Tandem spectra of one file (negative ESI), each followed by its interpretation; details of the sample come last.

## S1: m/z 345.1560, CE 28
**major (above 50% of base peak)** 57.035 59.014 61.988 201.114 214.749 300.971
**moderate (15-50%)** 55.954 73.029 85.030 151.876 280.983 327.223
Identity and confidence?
Tentative composition C16H25O8-. The spectrum may be mixed. tR 0.4 min.

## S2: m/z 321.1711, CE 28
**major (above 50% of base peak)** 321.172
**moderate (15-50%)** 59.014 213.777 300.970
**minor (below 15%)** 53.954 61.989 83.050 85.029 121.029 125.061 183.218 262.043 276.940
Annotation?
Tentative composition C18H25O5-. The spectrum may be mixed. tR 0.5 min.

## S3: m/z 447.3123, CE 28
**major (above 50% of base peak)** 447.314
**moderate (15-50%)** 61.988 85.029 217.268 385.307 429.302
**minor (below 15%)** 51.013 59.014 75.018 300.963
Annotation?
Tentative composition C27H43O5-. tR 0.4 min.

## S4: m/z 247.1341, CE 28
**major (above 50% of base peak)** 247.134 [C15H19O3- precursor]
**moderate (15-50%)** 69.034 203.108 [C13H15O2- (C2H4O lost)]
**minor (below 15%)** 57.035 [C3H5O-] 59.014 [C2H3O2-] 61.988 71.013 [C3H3O2-] 85.029 [C4H5O2-] 95.051 [C6H7O-] 97.030 [C5H5O2-] 111.046 [C6H7O2-] 121.030 [C7H5O2-] 135.045 [C8H7O2-] 177.093 [C11H13O2- (C4H6O lost)] 191.108 [C12H15O2- (C3H4O lost)] 203.144 [C14H19O- (CO2 lost)] 219.140 [C14H19O2- (CO lost)] 229.124 [C15H17O2- (H2O lost)]
Annotation?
The ion is C15H19O3-. Estimated probability 0.98. tR 0.4 min.

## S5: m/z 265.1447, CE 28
**major (above 50% of base peak)** 265.144 [C15H21O4- precursor]
**moderate (15-50%)** 221.118 [C13H17O3- (C2H4O lost)] 247.133
**minor (below 15%)** 57.035 [C3H5O-] 59.014 [C2H3O2-] 69.034 [C4H5O-] 71.013 [C3H3O2-] 83.050 [C5H7O-] 95.050 [C6H7O-] 97.030 [C5H5O2-] 109.030 [C6H5O2-] 111.046 [C6H7O2-] 123.045 [C7H7O2-] 137.061 [C8H9O2-] 203.144 [C14H19O- (CH2O3 lost)] 221.154 [C14H21O2- (CO2 lost)] 221.191 247.097
Best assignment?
The ion is C15H21O4-. Estimated probability 0.93. tR 0.5 min.

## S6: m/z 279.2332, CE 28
**major (above 50% of base peak)** 279.233 [C18H31O2- precursor]
**minor (below 15%)** 59.014 [C2H3O2-] 261.223 [C18H29O- (H2O lost)]
What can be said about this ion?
Probably FA 18:2, C18H32O2, as [M-H]-. Estimated probability 0.81. tR 0.4 min.

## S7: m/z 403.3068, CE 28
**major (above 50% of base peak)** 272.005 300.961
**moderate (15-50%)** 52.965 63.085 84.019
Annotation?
Tentative composition C22H43O6-. Some main peaks are unassigned, so the spectrum may be mixed. tR 0.5 min.

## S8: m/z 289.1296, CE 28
**major (above 50% of base peak)** 59.014 [C2H3O2-] 87.009 [C3H3O3-] 255.232 256.236
**moderate (15-50%)** 57.035 [C3H5O-] 69.034 71.013 73.029 81.034 [C5H5O-] 85.030 [C4H5O2-] 95.050 [C6H7O-] 97.030 [C5H5O2-] 97.066 [C6H9O-] 99.045 [C5H7O2-] 111.046 [C6H7O2-] 185.082 [C9H13O4-] 215.789 247.170
What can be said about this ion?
Tentative composition C13H21O7-. Estimated probability 0.51. The spectrum may be mixed. tR 0.4 min.

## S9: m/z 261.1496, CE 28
**major (above 50% of base peak)** 152.048 [C8H8O3-•] 261.149 [C16H21O3- precursor]
**moderate (15-50%)** 69.034 [C4H5O-] 217.123 [C14H17O2- (C2H4O lost)] 243.138 [C16H19O2- (H2O lost)]
**minor (below 15%)** 59.014 [C2H3O2-] 73.029 [C3H5O2-] 85.029 [C4H5O2-] 95.050 [C6H7O-] 108.022 [C6H4O2-•] 109.030 [C6H5O2-] 110.037 [C6H6O2-•] 111.045 [C6H7O2-] 123.045 [C7H7O2-] 133.066 [C9H9O-] 150.032 [C8H6O3-•] 217.160 [C15H21O- (CO2 lost)] 219.139 [C14H19O2- (C2H2O lost)]
Annotation?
Tentative composition C16H21O3-. This scan alone may not settle the call. Estimated probability 0.77. tR 0.5 min.

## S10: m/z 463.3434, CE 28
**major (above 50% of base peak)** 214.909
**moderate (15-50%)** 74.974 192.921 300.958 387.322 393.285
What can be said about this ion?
Tentative composition C28H47O5-. Some main peaks are unassigned, so the spectrum may be mixed. tR 0.5 min.

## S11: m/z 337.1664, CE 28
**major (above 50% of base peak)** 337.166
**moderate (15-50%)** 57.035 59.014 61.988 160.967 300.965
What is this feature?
Tentative composition C18H25O6-. The spectrum may be mixed. tR 0.4 min.

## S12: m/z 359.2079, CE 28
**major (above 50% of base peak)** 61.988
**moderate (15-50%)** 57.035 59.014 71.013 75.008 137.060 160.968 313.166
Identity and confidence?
Low-mass fragments fit 75.008 C2H3O3-, 59.014 C2H3O2-, 57.035 C3H5O-. Tentative formulas, best first: C19H27N4O3-, score 0.10. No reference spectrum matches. The spectrum may be mixed. tR 0.4 min.

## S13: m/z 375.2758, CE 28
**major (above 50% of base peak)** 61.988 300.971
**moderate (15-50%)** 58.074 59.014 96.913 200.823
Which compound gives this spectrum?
Tentative composition C20H39O6-. This scan alone may not settle the call. Some main peaks are unassigned, so the spectrum may be mixed. The spectrum may be mixed. tR 0.5 min.

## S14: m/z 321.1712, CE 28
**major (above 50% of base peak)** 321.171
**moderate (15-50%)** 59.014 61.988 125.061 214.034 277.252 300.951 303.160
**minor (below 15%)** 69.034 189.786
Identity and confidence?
Tentative composition C18H25O5-. The spectrum may be mixed. tR 0.4 min.

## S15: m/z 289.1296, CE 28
**major (above 50% of base peak)** 59.014 [C2H3O2-] 87.009 [C3H3O3-] 185.083 255.233 256.236
**moderate (15-50%)** 57.035 [C3H5O-] 69.034 [C4H5O-] 71.013 [C3H3O2-] 73.029 [C3H5O2-] 83.050 [C5H7O-] 95.051 [C6H7O-] 97.030 [C5H5O2-] 97.066 [C6H9O-] 111.046 [C6H7O2-] 113.061 [C6H9O2-] 245.157 247.170 271.169
Best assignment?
Tentative composition C13H21O7-. Estimated probability 0.51. tR 0.5 min.

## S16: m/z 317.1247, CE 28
**major (above 50% of base peak)** 61.988 213.169 300.960
**moderate (15-50%)** 57.035 [C3H5O-] 59.014 [C2H3O2-] 69.034 [C4H5O-] 71.013 [C3H3O2-] 73.029 [C3H5O2-] 85.029 [C4H5O2-] 97.066 [C6H9O-] 99.046 [C5H7O2-] 109.067 [C7H9O-] 115.040 [C5H7O3-] 129.161 143.072 [C7H11O3-] 271.118 [C13H19O6- (CH2O2 lost)] 273.222 299.223
Annotation?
Tentative composition C14H21O8-. Estimated probability 0.80. The spectrum may be mixed. tR 0.4 min.

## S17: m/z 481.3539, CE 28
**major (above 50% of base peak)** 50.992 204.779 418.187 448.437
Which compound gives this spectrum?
Tentative composition C28H49O6-. Another ion of the same compound would help confirm this. Some main peaks are unassigned, so the spectrum may be mixed. tR 0.5 min.

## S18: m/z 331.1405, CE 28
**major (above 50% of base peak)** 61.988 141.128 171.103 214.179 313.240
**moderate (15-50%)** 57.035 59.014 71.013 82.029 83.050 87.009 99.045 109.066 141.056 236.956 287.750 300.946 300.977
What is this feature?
Tentative composition C15H23O8-. The spectrum may be mixed. tR 0.4 min.

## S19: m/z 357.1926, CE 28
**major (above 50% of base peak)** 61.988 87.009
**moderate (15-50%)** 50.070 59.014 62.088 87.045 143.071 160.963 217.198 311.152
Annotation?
Tentative composition C18H29O7-. The spectrum may be mixed. tR 0.5 min.

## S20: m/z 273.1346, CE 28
**major (above 50% of base peak)** 59.014 [C2H3O2-] 69.034 [C4H5O-] 85.029 [C4H5O2-] 273.136 [C13H21O6- precursor]
**moderate (15-50%)** 57.035 [C3H5O-] 71.013 [C3H3O2-] 71.049 73.029 [C3H5O2-] 87.009 [C3H3O3-] 97.066 [C6H9O-] 99.045 [C5H7O2-] 111.045 [C6H7O2-] 175.149 213.880 227.202 229.197 237.149 255.197
Annotation?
Tentative composition C13H21O6-. Estimated probability 0.78. The spectrum may be mixed. tR 0.4 min.

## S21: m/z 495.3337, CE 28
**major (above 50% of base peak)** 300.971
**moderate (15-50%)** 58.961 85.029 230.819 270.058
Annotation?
Tentative composition C28H47O7-. This scan alone may not settle the call. Some main peaks are unassigned, so the spectrum may be mixed. tR 0.4 min.

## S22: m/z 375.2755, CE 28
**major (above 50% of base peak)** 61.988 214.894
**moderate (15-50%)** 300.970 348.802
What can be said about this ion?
Tentative composition C20H39O6-. Some main peaks are unassigned, so the spectrum may be mixed. The spectrum may be mixed. tR 0.4 min.

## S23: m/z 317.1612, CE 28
**major (above 50% of base peak)** 57.035 [C3H5O-] 59.014 [C2H3O2-] 61.988 71.013 [C3H3O2-] 85.030 [C4H5O2-] 113.061 [C6H9O2-] 154.088 271.118 300.965
**moderate (15-50%)** 97.066 [C6H9O-] 99.045 [C5H7O2-] 284.266 298.895
Best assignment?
Tentative composition C15H25O7-. This scan alone may not settle the call. Estimated probability 0.69. The spectrum may be mixed. tR 0.5 min.

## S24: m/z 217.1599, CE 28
**major (above 50% of base peak)** 217.160 [C15H21O- precursor]
**moderate (15-50%)** 69.034 [C4H5O-] 171.103
**minor (below 15%)** 57.035 [C3H5O-] 59.014 71.013 73.029 83.050 [C5H7O-] 85.029 97.066 [C6H9O-] 99.046 101.025 109.066 [C7H9O-] 135.119 [C10H15- (C5H6O lost)] 137.061 155.072 160.090 [C11H12O-•] 199.061
Best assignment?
Tentative composition C15H21O-. Estimated probability 0.81. The spectrum may be mixed. tR 0.5 min.

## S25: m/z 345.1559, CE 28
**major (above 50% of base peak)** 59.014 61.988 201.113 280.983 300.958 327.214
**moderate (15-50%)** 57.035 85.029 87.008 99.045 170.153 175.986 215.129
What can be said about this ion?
Tentative composition C16H25O8-. This scan alone may not settle the call. The spectrum may be mixed. tR 0.5 min.

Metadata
Source: Mus musculus
Mass spectrometer: Thermo Q Exactive HF hybrid Orbitrap
Preparation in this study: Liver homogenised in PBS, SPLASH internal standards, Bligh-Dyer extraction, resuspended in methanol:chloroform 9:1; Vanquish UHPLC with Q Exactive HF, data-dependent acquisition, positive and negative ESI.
Material: liver
Medium: standard chow diet
Project: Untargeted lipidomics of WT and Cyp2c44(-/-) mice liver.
